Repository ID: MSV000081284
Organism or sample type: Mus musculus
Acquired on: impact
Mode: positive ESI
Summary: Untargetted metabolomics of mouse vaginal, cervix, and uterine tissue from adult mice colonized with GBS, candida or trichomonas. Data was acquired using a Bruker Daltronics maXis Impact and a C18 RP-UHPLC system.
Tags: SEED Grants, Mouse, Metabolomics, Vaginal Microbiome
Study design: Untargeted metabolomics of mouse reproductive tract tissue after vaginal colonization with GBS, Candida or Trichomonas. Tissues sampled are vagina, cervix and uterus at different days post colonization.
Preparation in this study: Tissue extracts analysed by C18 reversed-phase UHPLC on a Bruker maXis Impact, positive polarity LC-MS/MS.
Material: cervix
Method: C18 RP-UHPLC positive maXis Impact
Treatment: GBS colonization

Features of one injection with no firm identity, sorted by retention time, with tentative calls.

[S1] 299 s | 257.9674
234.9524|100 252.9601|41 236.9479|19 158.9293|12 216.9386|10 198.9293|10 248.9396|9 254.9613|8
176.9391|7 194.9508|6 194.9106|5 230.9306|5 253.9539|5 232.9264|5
Reads as inorganic or metal-containing ion.

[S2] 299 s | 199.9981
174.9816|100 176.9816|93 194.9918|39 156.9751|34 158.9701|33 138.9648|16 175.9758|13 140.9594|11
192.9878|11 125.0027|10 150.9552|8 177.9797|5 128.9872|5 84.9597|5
Reads as inorganic or metal-containing ion.

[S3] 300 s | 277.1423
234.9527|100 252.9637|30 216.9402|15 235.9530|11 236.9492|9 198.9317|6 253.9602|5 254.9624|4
Reads as inorganic or metal-containing ion.

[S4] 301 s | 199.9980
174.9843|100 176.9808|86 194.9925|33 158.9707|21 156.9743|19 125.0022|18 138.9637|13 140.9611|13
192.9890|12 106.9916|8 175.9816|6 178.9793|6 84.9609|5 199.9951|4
Reads as inorganic or metal-containing ion.

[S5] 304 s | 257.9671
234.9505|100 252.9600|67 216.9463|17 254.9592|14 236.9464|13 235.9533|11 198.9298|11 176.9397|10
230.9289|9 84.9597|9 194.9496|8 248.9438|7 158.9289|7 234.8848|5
Reads as inorganic or metal-containing ion.

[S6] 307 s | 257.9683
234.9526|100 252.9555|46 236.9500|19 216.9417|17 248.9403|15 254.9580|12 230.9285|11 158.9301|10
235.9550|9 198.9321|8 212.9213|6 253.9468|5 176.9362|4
Reads as inorganic or metal-containing ion.

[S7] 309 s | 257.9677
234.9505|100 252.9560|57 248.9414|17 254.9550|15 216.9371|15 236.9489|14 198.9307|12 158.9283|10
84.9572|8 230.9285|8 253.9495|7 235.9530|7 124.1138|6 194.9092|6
Reads as inorganic or metal-containing ion.

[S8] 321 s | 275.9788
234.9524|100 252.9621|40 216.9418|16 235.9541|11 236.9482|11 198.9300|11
Reads as inorganic or metal-containing ion.

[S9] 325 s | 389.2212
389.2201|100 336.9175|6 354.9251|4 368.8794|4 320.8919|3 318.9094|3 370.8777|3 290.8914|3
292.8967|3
Best ion formula, uncertain: C23H30N2NaO2+. A better scan would help confirm this.

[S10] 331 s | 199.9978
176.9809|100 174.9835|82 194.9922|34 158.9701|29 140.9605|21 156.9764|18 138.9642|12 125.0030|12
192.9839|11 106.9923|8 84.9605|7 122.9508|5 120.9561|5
Reads as inorganic or metal-containing ion.

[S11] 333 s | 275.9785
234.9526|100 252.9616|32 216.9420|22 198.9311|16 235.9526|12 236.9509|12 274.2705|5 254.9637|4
Reads as inorganic or metal-containing ion.

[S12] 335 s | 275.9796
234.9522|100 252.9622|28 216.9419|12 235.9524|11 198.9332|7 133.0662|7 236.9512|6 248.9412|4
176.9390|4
Reads as inorganic or metal-containing ion.

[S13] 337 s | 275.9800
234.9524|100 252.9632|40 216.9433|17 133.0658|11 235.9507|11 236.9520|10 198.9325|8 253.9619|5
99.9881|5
Reads as inorganic or metal-containing ion.

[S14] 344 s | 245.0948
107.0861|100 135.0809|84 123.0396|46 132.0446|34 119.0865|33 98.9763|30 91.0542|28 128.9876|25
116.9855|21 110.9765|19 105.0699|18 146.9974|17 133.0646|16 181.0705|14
Low-mass fragments fit 119.0865 C9H11+, 107.0861 C8H11+, 105.0699 C8H9+, 91.0542 C7H7+. Possible markers: 91.0542 (benzyl or tropylium). No formula scored well. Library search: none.

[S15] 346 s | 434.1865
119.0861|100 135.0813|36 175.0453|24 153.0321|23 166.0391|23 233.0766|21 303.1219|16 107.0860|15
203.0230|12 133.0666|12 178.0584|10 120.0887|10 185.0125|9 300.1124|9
Low-mass fragments fit 119.0861 C9H11+, 107.0860 C8H11+. No formula scored well. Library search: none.

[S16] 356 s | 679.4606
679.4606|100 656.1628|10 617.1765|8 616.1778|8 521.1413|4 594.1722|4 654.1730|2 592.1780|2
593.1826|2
Best ion formula, uncertain: C33H68NaO12+. Another ion of the same compound would help confirm this.

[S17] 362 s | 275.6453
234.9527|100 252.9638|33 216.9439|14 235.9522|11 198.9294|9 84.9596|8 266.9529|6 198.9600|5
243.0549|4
Reads as inorganic or metal-containing ion.

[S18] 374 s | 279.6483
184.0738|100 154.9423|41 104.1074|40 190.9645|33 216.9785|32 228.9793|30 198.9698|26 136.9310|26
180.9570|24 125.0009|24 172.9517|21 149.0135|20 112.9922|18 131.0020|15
No formula scored well. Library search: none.

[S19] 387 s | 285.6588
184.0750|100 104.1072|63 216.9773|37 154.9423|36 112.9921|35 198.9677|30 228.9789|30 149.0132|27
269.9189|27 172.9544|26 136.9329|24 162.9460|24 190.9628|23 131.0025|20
Reads as inorganic or metal-containing ion. A better scan would help confirm this.

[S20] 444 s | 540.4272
340.3221|100 [C21H42NO2+] 540.4277|29 [precursor] 283.2635|27 [C18H35O2+] 341.3253|26 123.1174|20 [C9H15+] 102.0914|10 [C5H12NO+] 366.3404|5 [C23H44NO2+] 342.3267|4
Likely formula C31H57NO6 ([M+H]+, ion C31H58NO6+). Class: Fatty Acyls.
Structure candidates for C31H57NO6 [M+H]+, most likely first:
  CCCCCCCCCCCCCCCC(=O)OCCN1C(C)(C)CC(OC(=O)CCC(=O)O)CC1(C)C (in silico): 0.23
  none of these: 0.77

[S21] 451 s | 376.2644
145.1019|100 [C11H13+] 159.1178|48 [C12H15+] 119.0859|46 [C9H11+] 86.0603|16 [C4H8NO+] 117.0702|16 [C9H9+] 131.0860|15 [C10H11+] 146.1058|12 376.2631|12 [precursor]
120.0909|6 185.1327|5 [C14H17+] 160.1218|5
Best ion formula, uncertain: C26H34NO+.

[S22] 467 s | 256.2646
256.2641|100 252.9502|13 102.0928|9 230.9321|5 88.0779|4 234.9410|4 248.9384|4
Best ion formula, uncertain: C16H34NO+. A better scan would help confirm this.

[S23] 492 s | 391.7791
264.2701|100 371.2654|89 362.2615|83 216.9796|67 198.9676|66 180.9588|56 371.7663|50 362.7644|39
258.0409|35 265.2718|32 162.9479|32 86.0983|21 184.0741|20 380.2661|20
No formula scored well. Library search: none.

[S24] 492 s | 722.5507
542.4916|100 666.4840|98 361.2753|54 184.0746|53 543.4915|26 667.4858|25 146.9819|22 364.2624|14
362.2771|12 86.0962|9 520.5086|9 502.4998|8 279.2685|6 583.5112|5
Mass differences fit C6H12O6 to 542.4916. Low-mass fragments fit 86.0962 C5H12N+. No formula scored well. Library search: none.

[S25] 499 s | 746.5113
184.0740|100 703.4663|30 [C39H69NaO7P+ (loss of C2H5N)] 361.2748|25 746.5092|22 [precursor] 602.5196|22 [C38H68NO4+] 164.0090|15 [C2H8NNaO4P+] 385.2740|15 704.4711|10
279.2694|10 [C19H35O+] 609.5237|9 [C39H70NaO3+] 603.5246|9 185.0773|8 463.2225|8 [C23H37NaO6P+] 605.4912|8 [C39H66NaO3+]
Best ion formula, uncertain: C41H74NNaO7P+.

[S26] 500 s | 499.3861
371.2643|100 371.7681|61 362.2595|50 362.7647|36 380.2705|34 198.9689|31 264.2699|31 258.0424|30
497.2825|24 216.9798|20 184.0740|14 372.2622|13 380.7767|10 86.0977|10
Low-mass fragments fit 86.0977 C5H12N+. No formula scored well. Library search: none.

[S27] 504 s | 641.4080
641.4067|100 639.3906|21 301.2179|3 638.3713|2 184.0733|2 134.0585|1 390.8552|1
Best ion formula, uncertain: C36H58NaO8+. A better scan would help confirm this.

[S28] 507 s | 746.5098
184.0738|100 361.2740|33 746.5097|33 [precursor] 703.4667|33 [C39H69NaO7P+ (loss of C2H5N)] 602.5238|30 164.0089|25 [C2H8NNaO4P+] 704.4724|19 385.2749|11
603.5281|10 463.2205|10 609.5220|10 [C39H70NaO3+] 279.2697|8 [C19H35O+] 387.2928|8 [C25H39O3+] 605.4911|8 [C39H66NaO3+]
Best ion formula, uncertain: C41H74NNaO7P+.

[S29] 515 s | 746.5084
184.0735|100 361.2760|58 [C23H37O3+] 602.5231|51 746.5085|44 [precursor] 703.4681|43 [C39H69NaO7P+ (loss of C2H5N)] 164.0090|33 [C2H8NNaO4P+] 704.4724|25 605.4906|17 [C39H66NaO3+]
120.9656|15 279.2696|15 [C19H35O+] 385.2735|14 463.2233|13 [C23H37NaO6P+] 603.5317|13 390.2785|12
Best ion formula, uncertain: C41H74NNaO7P+.
